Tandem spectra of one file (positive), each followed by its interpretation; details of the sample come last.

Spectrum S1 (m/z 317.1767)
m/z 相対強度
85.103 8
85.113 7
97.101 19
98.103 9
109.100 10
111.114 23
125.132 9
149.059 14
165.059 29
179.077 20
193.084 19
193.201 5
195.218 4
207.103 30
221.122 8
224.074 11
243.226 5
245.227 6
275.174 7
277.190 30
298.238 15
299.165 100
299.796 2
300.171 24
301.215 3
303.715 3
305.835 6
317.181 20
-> Ion formula probably C19H25O4+. This scan alone may not settle the call. (p = 0.89). RT = 4.6 min

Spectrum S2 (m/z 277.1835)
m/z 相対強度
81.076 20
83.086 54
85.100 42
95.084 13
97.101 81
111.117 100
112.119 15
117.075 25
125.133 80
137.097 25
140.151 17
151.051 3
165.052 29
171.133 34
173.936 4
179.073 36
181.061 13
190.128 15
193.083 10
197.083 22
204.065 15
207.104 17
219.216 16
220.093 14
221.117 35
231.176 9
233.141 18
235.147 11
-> Main product ions: 179.073 C7H15O3S+, 125.133 C9H17+, 111.117 C8H15+, 97.101 C7H13+, 85.100 C6H13+, 83.086 C6H11+. Ion formula probably C14H29O3S+. (p = 0.58). RT = 4.6 min

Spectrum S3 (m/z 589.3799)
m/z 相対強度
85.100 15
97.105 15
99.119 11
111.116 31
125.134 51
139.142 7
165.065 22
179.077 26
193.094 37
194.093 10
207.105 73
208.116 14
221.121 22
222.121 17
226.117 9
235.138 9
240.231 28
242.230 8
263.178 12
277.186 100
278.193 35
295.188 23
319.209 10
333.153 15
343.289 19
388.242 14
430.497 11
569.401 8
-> Ion formula probably C28H61O8S2+. Another ion of the same compound would help confirm this. (p = 0.77). RT = 4.6 min

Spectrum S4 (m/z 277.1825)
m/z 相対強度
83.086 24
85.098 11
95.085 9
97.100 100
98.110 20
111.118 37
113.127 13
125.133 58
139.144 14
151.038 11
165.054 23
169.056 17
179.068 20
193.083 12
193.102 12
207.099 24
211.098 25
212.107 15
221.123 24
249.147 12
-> Ion formula probably C14H29O3S+. This scan alone may not settle the call. (p = 0.85). RT = 4.7 min.
Structure candidates, most likely first: 0.07 sodium-tetradecyl-sulfate, CCCCC(CC)CCC(CC(C)C)OS(=O)(=O)O as [M+H-H2O]+; 0.03 4,4-bis(2-methylpropyl)cyclohexane-1-sulfonic acid, CC(C)CC1(CC(C)C)CCC(S(=O)(=O)O)CC1 as [M+H]+; 0.90 none of these

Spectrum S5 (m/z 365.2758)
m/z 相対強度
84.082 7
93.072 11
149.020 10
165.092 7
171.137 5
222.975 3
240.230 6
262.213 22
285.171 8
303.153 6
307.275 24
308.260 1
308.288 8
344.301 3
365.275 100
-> Lauramidopropyl betaine, CCCCCCCCCCCC(=O)NCCC[N+](C)(C)CC(=O)[O-] or a close isomer (C19H38N2O3, [M+Na]+). This scan alone may not settle the call. (p = 0.93). RT = 4.7 min.
Structure candidates for C19H38N2O3 [M+Na]+, most likely first: 0.93 Lauramidopropyl betaine, CCCCCCCCCCCC(=O)NCCC[N+](C)(C)CC(=O)[O-]; 0.07 none of these

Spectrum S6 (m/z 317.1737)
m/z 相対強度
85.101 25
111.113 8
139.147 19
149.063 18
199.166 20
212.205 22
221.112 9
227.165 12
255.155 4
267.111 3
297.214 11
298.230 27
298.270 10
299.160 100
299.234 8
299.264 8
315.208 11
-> By mass alone: 139.147 C10H19+, 85.101 C6H13+. RT = 4.7 min

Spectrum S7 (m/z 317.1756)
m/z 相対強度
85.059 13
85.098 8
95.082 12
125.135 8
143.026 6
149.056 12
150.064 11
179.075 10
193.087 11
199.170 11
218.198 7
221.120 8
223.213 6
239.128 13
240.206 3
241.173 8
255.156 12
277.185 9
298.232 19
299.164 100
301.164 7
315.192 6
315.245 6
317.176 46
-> Ion formula probably C19H25O4+. This scan alone may not settle the call. (p = 0.89). RT = 4.7 min

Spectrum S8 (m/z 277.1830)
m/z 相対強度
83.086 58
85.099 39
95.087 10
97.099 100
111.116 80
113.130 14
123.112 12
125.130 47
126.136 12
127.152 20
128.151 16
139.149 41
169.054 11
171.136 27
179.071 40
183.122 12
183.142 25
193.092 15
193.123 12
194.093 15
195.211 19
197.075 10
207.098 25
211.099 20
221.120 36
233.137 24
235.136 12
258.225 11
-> Peaks explained: 139.149 C10H19+, 111.116 C8H15+, 83.086 C6H11+. Ion formula probably C14H29O3S+. Much of the strong signal is not assigned to this ion. RT = 4.8 min

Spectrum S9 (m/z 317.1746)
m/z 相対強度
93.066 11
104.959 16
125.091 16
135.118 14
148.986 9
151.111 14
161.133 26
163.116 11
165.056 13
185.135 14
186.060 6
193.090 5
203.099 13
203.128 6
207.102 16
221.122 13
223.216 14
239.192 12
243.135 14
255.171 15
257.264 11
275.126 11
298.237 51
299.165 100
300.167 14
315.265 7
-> Main product ions: 299.165 C19H23O3+, 161.133 C12H17+. C19H25O4+; most likely C19H24O4 as [M+H]+. No structure assigned. RT = 4.8 min

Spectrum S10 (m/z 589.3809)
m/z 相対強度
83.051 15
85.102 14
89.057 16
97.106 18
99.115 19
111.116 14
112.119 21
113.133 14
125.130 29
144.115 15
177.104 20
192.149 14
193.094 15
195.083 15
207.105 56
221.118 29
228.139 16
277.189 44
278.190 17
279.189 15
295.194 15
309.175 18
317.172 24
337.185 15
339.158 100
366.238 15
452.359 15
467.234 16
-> Ion formula C28H61O8S2+; adduct and structure open. This scan alone may not settle the call. Much of the strong signal is not assigned to this ion. RT = 4.8 min

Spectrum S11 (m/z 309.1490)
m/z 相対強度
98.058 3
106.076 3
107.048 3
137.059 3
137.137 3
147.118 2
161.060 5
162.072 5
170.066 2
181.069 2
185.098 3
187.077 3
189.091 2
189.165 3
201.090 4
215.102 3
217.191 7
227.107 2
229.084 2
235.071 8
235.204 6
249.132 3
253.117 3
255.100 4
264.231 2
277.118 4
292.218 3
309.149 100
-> Ion formula probably C20H21O3+. This scan alone may not settle the call. RT = 4.8 min

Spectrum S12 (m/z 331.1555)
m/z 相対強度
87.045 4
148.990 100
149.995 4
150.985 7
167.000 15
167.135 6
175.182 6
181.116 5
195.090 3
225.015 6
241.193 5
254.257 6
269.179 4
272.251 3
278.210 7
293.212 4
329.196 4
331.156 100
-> C14H28NaO5S+; most likely C14H28O5S as [M+Na]+. No structure assigned. This scan alone may not settle the call. (p = 0.85). RT = 4.9 min

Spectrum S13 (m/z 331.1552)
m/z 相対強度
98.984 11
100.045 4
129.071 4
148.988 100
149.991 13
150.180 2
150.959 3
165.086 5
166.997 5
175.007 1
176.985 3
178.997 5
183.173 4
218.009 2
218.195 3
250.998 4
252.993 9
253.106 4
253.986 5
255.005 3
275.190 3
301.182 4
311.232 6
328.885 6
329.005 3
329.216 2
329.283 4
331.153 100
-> C14H28NaO5S+; most likely C14H28O5S as [M+Na]+. No structure assigned. This scan alone may not settle the call. (p = 0.85). RT = 4.9 min

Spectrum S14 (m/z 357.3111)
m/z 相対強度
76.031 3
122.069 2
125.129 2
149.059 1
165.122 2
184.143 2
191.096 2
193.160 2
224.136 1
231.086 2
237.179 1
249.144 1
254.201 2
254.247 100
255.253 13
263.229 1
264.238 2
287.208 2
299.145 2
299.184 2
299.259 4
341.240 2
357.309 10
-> [M+H]+ of C20H40N2O3; a weak lead is carboxymethyl-dimethyl-[3-(tridecanoylamino)propyl]azanium, CCCCCCCCCCCCC(=O)NCCC[N+](C)(C)CC(=O)[O-] or something close to it. (p = 0.61). RT = 4.9 min.
Structure candidates for C20H40N2O3 [M+H]+, most likely first: 0.61 carboxymethyl-dimethyl-[3-(tridecanoylamino)propyl]azanium, CCCCCCCCCCCCC(=O)NCCC[N+](C)(C)CC(=O)[O-]; 0.39 none of these

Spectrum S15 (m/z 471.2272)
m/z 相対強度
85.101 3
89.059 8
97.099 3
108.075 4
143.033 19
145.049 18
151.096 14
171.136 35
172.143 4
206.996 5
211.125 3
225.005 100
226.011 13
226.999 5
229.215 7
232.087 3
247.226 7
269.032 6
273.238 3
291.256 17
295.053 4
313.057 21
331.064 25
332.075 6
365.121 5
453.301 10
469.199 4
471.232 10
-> Ion formula probably C20H39O10S+. This scan alone may not settle the call. RT = 4.9 min

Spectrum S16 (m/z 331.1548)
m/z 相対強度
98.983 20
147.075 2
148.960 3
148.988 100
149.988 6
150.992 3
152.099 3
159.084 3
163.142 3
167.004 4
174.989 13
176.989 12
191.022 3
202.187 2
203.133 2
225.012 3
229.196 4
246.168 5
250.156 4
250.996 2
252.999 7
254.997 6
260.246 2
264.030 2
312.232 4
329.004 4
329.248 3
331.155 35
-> C14H28NaO5S+; most likely C14H28O5S as [M+Na]+. No structure assigned. (p = 0.87). RT = 4.9 min

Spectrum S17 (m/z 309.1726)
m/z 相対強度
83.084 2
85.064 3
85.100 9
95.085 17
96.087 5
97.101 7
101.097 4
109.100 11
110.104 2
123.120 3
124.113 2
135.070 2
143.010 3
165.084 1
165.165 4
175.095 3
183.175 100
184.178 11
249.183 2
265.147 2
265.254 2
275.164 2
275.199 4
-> C14H29O5S+; most likely C14H28O5S as [M+H]+. No structure assigned. This scan alone may not settle the call. (p = 0.74). RT = 5.0 min.
Structure candidates for C14H28O5S [M+H]+, most likely first: 0.26 2-dodecanoyloxyethanesulfonic acid, CCCCCCCCCCCC(=O)OCCS(=O)(=O)O; 0.74 none of these

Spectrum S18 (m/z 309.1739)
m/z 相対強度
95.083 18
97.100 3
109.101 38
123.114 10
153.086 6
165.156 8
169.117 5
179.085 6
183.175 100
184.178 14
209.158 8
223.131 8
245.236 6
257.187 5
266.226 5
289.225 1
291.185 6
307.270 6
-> C14H29O5S+; most likely C14H28O5S as [M+H]+. No structure assigned. This scan alone may not settle the call. (p = 0.74). RT = 5.0 min.
Structure candidates for C14H28O5S [M+H]+, most likely first: 0.26 2-dodecanoyloxyethanesulfonic acid, CCCCCCCCCCCC(=O)OCCS(=O)(=O)O; 0.74 none of these

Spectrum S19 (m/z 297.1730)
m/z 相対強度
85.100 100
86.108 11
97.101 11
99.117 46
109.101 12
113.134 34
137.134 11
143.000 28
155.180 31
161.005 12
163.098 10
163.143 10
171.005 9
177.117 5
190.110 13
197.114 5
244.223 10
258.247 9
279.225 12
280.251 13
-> By mass alone: 113.134 C8H17+, 99.117 C7H15+, 85.100 C6H13+. RT = 5.0 min

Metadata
Species: Homo sapiens
Acquired on: maXis
Preparation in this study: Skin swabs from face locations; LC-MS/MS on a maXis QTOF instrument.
This injection: treatment: Colgate facial cleanser; time: day 14, 24 hours after use; material: facial skin swab
Project: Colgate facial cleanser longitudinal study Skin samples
Tags: Facial cleanser, skin, temporal
Accession: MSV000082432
